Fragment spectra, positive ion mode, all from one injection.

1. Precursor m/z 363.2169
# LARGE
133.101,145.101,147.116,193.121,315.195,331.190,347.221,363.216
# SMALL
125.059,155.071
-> Ion formula C21H31O5+; adduct and structure open. (p = 1.00). Retention time: 3.6 min.
Peaks:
  363.216 precursor
  331.190 C20H27O4+ (loss of CH4O)
  315.195 C20H27O3+ (loss of CH4O2)
  193.121 C12H17O2+
  147.116 C11H15+
  145.101 C11H13+
  133.101 C10H13+
  125.059 C7H9O2+

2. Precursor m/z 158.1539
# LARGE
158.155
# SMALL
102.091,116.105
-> C9H20NO+; most likely C9H19NO as [M+H]+. No structure assigned. A better scan would help confirm this. (p = 0.91). Retention time: 3.3 min.
Candidates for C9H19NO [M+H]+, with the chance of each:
  N-(2-methylpropyl)pentanamide, CCCCC(=O)NCC(C)C (0.05)
  N,N-dibutylformamide, CCCCN(C=O)CCCC (0.03)
  3-methyl-N-(2-methylpropyl)butanamide, CC(C)CNC(=O)CC(C)C (0.03)
  something else (0.89)
Peaks:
  158.155 precursor
  102.091 C5H12NO+ (loss of C4H8)

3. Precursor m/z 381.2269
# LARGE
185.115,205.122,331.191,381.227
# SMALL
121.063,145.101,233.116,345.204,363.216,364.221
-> Best ion formula, uncertain: C21H33O6+. A better scan would help confirm this. Retention time: 2.8 min.

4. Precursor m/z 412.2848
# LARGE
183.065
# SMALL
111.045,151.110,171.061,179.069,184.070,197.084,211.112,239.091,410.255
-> Best ion formula, uncertain: C26H38NO3+. A better scan would help confirm this. Much of the strong signal is not assigned to this ion. Retention time: 3.1 min.

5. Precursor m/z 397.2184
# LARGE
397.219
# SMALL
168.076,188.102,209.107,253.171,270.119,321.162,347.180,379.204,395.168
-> Best ion formula, uncertain: C19H34NaO7+. Another ion of the same compound would help confirm this. Retention time: 3.5 min.

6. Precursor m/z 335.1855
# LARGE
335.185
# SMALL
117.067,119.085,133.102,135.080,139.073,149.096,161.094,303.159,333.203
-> Ion formula C19H27O5+; adduct and structure open. Retention time: 3.5 min.

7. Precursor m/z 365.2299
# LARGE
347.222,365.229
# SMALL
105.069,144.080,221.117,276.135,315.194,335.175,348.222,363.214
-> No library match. Formula: undetermined. Small ions: 144.080 C10H10N+. Retention time: 3.2 min.

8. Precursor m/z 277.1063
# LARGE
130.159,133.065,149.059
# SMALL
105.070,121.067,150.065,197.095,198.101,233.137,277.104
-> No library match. Formula: undetermined. Small ions: 105.070 C8H9+. Retention time: 2.9 min.

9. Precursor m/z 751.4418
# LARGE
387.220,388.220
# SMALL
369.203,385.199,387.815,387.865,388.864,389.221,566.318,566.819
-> Best ion formula, uncertain: C42H64NaO10+. (p = 0.62). Retention time: 3.3 min.
Candidates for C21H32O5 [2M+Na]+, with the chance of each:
  CC(C)=CCC(O)C1(O)C(O)=C(C(=O)CC(C)C)C(=O)C1CC=C(C)C (0.30)
  something else (0.70)
Peaks:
  387.220 C16H35O10+

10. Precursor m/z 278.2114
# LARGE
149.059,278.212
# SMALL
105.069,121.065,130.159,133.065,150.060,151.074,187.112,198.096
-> C17H28NO2+; most likely C17H27NO2 as [M+H]+. No structure assigned. (p = 0.86). Retention time: 2.9 min.
Peaks:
  278.212 precursor
  149.059 C9H9O2+
  133.065 C9H9O+
  130.159 C8H20N+
  121.065 C8H9O+
  105.069 C8H9+

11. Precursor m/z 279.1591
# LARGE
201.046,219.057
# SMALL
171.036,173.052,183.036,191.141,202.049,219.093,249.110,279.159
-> C16H23O4+; most likely C16H22O4 as [M+H]+. No structure assigned. Much of the strong signal is not assigned to this ion. Retention time: 3.3 min.

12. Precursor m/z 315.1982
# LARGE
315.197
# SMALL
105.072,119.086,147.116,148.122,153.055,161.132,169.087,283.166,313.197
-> Ion formula C20H27O3+; adduct and structure open. May be an in-source fragment. Retention time: 3.3 min.

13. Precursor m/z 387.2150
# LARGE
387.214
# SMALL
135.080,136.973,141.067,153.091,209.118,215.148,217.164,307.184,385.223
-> Ion formula C21H32NaO5+; adduct and structure open. A better scan would help confirm this. Retention time: 3.4 min.

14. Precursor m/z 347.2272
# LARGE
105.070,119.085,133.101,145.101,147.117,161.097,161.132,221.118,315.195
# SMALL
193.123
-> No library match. Formula: undetermined. Small ions: 147.117 C11H15+, 145.101 C11H13+, 133.101 C10H13+, 119.085 C9H11+, 105.070 C8H9+. Retention time: 3.3 min.

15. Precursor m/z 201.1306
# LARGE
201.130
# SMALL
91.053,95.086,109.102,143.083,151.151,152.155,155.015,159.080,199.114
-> Best ion formula, uncertain: C11H21OS+. Retention time: 3.1 min.

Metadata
Source: Cyanobacteria
Instrument: maXis
Dataset: Cyanobacteria Plate 32 33 34
